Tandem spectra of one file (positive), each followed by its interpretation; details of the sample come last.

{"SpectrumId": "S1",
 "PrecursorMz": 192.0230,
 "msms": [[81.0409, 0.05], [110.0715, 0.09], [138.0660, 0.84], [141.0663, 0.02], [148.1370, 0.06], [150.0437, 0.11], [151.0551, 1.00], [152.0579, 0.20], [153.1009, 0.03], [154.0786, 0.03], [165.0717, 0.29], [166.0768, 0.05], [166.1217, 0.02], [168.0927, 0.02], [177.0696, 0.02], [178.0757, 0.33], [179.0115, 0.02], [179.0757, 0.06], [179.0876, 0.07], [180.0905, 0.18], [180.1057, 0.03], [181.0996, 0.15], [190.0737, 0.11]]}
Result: No formula scored well. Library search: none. tR 393 s.

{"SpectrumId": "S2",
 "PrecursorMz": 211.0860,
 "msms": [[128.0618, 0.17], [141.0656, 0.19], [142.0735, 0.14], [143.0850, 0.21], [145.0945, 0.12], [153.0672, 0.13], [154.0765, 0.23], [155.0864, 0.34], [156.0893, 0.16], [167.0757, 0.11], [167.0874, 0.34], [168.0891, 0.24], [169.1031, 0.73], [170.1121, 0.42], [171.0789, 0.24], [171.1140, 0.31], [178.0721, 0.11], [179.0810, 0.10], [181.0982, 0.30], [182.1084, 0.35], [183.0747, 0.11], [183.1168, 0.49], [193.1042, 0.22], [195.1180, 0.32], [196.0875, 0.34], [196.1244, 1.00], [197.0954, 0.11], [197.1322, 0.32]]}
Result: By mass alone: 155.0864 C12H11+. No formula scored well. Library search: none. tR 394 s.

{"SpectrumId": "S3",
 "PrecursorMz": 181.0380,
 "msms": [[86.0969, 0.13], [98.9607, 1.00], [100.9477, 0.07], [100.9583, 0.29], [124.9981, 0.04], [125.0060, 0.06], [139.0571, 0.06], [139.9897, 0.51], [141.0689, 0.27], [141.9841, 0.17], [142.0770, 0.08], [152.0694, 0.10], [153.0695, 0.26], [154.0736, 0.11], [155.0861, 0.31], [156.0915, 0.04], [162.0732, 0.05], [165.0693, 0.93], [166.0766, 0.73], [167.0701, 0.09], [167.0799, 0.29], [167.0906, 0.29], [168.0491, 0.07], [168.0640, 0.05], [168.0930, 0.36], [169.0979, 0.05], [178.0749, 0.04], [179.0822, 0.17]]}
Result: No formula scored well. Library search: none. tR 394 s.

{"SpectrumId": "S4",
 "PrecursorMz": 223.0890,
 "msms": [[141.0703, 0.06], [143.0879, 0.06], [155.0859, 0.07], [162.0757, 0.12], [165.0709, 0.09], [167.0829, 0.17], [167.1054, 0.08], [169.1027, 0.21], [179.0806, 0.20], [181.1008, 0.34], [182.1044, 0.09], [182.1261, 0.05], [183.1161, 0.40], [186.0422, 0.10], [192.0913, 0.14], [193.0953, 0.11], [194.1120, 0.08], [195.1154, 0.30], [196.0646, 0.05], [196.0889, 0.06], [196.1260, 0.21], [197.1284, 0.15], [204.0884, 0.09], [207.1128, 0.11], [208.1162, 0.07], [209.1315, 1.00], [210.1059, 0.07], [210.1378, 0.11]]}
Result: By mass alone: 165.0709 C13H9+. No formula scored well. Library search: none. tR 394 s.

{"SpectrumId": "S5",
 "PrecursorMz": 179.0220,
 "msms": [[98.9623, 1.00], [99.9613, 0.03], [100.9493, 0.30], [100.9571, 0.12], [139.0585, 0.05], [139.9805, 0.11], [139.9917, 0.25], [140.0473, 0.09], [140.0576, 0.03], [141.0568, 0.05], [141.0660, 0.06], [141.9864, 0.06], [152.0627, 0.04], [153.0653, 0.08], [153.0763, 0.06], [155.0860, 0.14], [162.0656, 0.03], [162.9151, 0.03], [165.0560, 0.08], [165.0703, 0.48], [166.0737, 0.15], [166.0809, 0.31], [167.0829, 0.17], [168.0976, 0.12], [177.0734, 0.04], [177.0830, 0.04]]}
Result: No formula scored well. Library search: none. tR 395 s.

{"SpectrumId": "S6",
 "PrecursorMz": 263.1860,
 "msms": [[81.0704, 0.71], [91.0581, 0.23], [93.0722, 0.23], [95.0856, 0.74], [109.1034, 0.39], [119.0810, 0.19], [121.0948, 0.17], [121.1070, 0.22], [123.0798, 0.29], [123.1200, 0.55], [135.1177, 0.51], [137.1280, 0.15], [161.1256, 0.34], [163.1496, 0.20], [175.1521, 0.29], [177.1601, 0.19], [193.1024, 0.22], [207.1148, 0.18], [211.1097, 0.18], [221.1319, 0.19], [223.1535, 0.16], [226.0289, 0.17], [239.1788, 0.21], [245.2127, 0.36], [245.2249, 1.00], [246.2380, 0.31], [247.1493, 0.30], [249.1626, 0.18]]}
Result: Ion formula probably C13H27O5+. tR 398 s.

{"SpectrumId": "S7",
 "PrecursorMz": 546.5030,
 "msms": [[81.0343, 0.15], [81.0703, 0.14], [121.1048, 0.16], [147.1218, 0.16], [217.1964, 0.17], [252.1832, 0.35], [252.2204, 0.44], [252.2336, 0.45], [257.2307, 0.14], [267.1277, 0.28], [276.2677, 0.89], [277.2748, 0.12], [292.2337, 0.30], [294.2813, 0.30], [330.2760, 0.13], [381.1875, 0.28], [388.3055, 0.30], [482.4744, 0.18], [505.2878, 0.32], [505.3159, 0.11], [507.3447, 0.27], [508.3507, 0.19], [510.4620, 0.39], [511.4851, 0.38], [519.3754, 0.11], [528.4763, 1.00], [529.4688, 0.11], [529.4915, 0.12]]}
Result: By mass alone: 81.0703 C6H9+, 81.0343 C5H5O+. No formula scored well. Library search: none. tR 399 s.

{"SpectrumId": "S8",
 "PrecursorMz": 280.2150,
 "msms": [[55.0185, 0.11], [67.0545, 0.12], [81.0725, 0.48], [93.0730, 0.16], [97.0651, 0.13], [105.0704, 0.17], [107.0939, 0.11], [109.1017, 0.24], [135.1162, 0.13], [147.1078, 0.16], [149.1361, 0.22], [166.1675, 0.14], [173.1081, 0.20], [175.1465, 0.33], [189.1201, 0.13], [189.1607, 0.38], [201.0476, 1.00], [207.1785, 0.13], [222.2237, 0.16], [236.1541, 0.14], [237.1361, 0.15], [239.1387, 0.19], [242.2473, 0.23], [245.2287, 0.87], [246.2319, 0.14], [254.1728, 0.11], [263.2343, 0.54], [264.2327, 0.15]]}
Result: By mass alone: 67.0545 C5H7+, 55.0185 C3H3O+. No formula scored well. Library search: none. tR 399 s.

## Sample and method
Source: Lecanicillium psalliotae
Instrument: Xevo TQ MS
Strain: H35
Medium: coffee
Project: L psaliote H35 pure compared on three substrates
Keywords: Hyperparasite fungi
Repository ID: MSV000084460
